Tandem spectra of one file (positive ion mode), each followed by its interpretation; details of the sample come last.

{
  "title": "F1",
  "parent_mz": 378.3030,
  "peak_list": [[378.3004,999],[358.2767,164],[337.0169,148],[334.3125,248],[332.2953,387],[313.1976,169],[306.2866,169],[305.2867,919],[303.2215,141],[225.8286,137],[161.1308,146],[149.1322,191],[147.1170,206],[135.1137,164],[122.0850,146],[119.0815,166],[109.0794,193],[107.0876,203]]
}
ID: Mass differences fit CO2 to 334.3125, CH2O2 to 332.2953. Formula candidates: C23H40NO3+, score 0.36. Observed at 455 s.

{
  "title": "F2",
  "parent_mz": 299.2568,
  "peak_list": [[253.2475,218],[245.2211,244],[235.2381,161],[183.1710,169],[169.1559,235],[161.1306,274],[149.1296,160],[147.1144,284],[141.1255,999,"C9H17O+"],[137.1295,179],[133.0996,331,"C10H13+"],[123.1157,487,"C9H15+"],[121.0993,151],[119.0843,188,"C9H11+"],[109.1001,633,"C8H13+"],[107.0844,416,"C8H11+"],[105.0699,228,"C8H9+"],[95.0855,399,"C7H11+"]]
}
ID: Tentatively 10-Oxooctadecanoic acid, CCCCCCCCC(=O)CCCCCCCCC(=O)O (C18H34O3, [M+H]+). Likely class: Fatty Acyls. Confidence 0.63. Observed at 641 s.
Chance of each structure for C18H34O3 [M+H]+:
10-Oxooctadecanoic acid, CCCCCCCCC(=O)CCCCCCCCC(=O)O 0.63
FA 18:1+1O, CCCCCCCCC1OC1CCCCCCCC(=O)O 0.04
other 0.33

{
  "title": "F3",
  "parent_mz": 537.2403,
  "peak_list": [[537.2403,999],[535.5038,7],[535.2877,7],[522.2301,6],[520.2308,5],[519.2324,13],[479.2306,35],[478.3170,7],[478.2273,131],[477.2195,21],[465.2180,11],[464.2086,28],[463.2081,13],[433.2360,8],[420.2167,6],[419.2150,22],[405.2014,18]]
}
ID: Mass differences fit H2O to 519.2324, C2H4O2 to 477.2195, C5H8O4 to 405.2014. Formula candidates: C30H37N2O5S+, score 0.12; C21H37N4O12+, score 0.09; C33H33N2O5+, score 0.08. Observed at 633 s.

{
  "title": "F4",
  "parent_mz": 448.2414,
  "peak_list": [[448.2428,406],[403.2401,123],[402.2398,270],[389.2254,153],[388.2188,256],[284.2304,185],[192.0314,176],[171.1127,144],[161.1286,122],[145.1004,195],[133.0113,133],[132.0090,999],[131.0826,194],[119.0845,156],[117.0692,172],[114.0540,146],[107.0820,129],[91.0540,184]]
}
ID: Mass differences fit CH2O2 to 402.2398, C2H4O2 to 388.2188. Formula candidates: C23H34N3O6+, score 0.14. Observed at 507 s.

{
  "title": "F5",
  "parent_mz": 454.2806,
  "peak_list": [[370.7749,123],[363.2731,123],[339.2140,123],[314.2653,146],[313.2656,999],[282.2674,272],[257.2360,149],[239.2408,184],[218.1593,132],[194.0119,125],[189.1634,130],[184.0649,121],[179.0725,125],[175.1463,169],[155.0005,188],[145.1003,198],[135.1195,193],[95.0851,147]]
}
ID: Mass differences fit C2H8NO4P to 313.2656. Observed at 537 s.

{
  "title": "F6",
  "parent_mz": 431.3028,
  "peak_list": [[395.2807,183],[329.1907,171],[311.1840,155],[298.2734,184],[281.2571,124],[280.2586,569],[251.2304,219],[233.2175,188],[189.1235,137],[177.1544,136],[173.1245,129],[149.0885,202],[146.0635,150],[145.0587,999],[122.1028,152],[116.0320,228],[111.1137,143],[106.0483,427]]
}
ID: Mass differences fit 2 H2O to 395.2807. Low-mass fragments fit 106.0483 C3H8NO3+. Observed at 558 s.

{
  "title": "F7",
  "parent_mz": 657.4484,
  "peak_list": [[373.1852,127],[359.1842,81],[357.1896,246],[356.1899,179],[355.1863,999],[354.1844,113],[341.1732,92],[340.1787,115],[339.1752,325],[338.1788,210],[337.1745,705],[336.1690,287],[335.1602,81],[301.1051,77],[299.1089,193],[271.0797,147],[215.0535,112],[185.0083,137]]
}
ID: Formula candidates: C36H66O8P+, score 0.16. Observed at 634 s.

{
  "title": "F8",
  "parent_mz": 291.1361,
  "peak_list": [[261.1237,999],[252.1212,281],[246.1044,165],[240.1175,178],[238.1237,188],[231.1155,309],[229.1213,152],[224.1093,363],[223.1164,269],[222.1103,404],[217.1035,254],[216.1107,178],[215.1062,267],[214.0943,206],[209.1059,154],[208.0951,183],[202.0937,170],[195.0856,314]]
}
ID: Mass differences fit CH2O to 261.1237, C2H4O2 to 231.1155. Observed at 536 s.

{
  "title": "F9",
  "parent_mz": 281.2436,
  "peak_list": [[163.1458,329],[149.1305,406],[149.0211,521],[147.1160,449,"C11H15+"],[141.1254,401],[139.1096,248],[135.1150,597,"C10H15+"],[133.0989,286],[123.1165,522,"C9H15+"],[121.0999,558,"C9H13+"],[119.0820,438],[109.0999,921,"C8H13+"],[107.0840,955,"C8H11+"],[105.0700,468,"C8H9+"],[97.0640,418,"C6H9O+"],[95.0848,999,"C7H11+"],[93.0680,387,"C7H9+"],[91.0539,252,"C7H7+"]]
}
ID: The ion is C18H33O2+. This scan alone may not settle the call. Confidence 0.98. Observed at 642 s.

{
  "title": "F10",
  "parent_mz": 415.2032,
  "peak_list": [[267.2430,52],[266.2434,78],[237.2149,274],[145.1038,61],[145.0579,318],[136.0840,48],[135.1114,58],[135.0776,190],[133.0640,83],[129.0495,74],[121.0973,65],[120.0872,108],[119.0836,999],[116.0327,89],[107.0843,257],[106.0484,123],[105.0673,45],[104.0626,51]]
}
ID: Low-mass fragments fit 135.1114 C5H15N2O2+, 116.0327 C4H6NO3+, 106.0484 C3H8NO3+. Observed at 533 s.

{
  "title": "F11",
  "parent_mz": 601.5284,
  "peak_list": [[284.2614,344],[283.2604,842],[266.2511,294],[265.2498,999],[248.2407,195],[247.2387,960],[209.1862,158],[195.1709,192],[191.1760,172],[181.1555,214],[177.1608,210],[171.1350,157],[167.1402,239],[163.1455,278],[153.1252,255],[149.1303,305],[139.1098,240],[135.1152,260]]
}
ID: Not annotated. Observed at 622 s.

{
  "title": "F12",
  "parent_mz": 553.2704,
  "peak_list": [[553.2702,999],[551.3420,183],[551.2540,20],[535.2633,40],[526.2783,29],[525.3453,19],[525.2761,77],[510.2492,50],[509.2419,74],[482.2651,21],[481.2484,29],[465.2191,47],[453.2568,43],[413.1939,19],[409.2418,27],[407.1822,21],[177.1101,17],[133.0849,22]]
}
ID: Mass differences fit H2O to 535.2633, CO to 525.2761. Observed at 611 s.

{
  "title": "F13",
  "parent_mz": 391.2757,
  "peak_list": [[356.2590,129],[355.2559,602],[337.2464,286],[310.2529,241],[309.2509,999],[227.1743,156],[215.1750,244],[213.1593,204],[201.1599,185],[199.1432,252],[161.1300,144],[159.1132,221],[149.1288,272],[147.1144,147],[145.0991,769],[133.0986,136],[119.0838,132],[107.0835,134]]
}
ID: Mass differences fit 2 H2O to 355.2559, 3 H2O to 337.2464. Formula candidates: C19H39N2O6+, score 0.17. Observed at 472 s.

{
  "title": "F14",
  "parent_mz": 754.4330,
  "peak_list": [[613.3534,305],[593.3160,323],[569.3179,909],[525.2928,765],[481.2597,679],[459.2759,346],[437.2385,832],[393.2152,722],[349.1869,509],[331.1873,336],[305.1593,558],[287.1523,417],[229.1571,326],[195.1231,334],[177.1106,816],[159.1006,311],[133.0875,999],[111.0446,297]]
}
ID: Formula candidates: C39H64NO13+, score 0.14. Observed at 312 s.

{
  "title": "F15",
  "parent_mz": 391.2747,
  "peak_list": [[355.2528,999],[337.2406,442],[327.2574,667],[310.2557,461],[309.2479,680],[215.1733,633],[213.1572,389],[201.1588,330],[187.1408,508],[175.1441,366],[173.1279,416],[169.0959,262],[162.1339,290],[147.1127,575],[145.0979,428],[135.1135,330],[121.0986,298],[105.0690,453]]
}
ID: Mass differences fit 2 H2O to 355.2528, 3 H2O to 337.2406, CH2O2 + H2O to 327.2574. Observed at 454 s.

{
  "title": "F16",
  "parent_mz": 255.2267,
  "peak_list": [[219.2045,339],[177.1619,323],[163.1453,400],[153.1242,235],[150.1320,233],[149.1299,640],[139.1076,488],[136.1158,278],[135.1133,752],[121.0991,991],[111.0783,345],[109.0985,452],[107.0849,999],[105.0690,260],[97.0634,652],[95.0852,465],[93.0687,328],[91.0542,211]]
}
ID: Mass differences fit 2 H2O to 219.2045. Observed at 549 s.

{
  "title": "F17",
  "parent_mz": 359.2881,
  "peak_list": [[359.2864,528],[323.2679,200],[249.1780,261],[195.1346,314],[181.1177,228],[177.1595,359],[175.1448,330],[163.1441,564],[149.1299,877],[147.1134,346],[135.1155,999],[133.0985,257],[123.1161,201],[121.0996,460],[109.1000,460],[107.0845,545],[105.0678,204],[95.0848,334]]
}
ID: Mass differences fit 2 H2O to 323.2679. Formula candidates: C19H39N2O4+, score 0.28. Observed at 600 s.

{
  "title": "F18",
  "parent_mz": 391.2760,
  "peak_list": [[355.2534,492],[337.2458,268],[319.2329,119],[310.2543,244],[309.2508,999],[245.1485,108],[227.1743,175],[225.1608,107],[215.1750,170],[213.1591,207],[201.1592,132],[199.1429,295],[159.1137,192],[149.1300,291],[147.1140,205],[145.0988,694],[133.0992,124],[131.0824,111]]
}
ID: Mass differences fit 2 H2O to 355.2534, 3 H2O to 337.2458. Observed at 473 s.

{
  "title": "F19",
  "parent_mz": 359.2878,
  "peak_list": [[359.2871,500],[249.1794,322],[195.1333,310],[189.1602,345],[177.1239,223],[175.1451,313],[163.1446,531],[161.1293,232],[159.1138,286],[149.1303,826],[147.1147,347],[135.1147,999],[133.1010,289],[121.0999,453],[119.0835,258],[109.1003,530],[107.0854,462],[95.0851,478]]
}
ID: Formula candidates: C19H39N2O4+, score 0.28. Observed at 599 s.

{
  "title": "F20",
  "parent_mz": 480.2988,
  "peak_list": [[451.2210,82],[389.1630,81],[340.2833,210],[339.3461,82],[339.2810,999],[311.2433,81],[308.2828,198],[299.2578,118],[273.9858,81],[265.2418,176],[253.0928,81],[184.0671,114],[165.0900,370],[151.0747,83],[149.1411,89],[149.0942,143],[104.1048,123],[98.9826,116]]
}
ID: Mass differences fit C2H8NO4P to 339.2810. Low-mass fragments fit 149.1411 C5H17N4O+. Observed at 562 s.

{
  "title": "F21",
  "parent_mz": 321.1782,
  "peak_list": [[303.1684,37],[275.1723,101,"C16H23N2O2+"],[261.1561,60],[233.1646,135,"C14H21N2O+"],[196.0960,269,"C10H14NO3+"],[178.0851,326,"C10H12NO2+"],[169.1039,61],[168.1009,554,"C9H14NO2+"],[151.0930,103],[150.0903,999,"C9H12NO+"],[149.0852,37],[148.0783,56],[137.0777,90],[136.0746,602,"C8H10NO+"],[134.0974,53,"C9H12N+"],[126.0906,168,"C7H12NO+"],[109.0846,46],[108.0812,669,"C7H10N+"]]
}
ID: Ion C17H25N2O4+, likely [M+H]+ of C17H24N2O4; structure open. Confidence 0.89. Observed at 306 s.

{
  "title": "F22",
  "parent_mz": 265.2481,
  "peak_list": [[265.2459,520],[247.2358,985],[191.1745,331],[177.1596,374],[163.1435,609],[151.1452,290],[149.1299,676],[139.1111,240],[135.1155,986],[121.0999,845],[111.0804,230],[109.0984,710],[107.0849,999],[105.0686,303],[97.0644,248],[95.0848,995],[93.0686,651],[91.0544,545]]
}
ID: Mass differences fit H2O to 247.2358. Observed at 620 s.

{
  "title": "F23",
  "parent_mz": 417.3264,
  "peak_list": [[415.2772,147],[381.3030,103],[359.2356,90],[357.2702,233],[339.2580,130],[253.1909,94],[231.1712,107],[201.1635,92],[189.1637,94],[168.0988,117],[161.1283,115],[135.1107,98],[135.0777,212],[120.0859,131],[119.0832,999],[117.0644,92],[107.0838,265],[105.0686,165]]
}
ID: Mass differences fit 2 H2O to 381.3030. Low-mass fragments fit 117.0644 C4H9N2O2+. Observed at 466 s.

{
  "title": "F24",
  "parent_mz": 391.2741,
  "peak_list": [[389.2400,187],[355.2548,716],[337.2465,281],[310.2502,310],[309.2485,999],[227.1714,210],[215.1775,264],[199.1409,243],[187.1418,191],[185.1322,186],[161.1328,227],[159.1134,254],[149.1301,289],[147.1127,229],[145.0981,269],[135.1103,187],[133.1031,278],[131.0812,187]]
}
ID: Mass differences fit 2 H2O to 355.2548. Observed at 469 s.

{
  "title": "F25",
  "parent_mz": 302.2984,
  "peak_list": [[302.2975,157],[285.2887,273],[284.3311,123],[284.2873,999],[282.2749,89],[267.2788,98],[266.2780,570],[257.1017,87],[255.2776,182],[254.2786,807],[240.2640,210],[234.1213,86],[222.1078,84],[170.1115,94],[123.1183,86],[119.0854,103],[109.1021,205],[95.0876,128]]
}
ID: Mass differences fit H2O to 284.2873, 2 H2O to 266.2780. Observed at 515 s.

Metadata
Source: Homo sapiens
Acquired on: maXis
Study design: MS/MS data were collected from human stool samples in a time course study.
Material: stool
Method: maXis instrument, MS/MS
Study: Human Stool Study from Human Stool
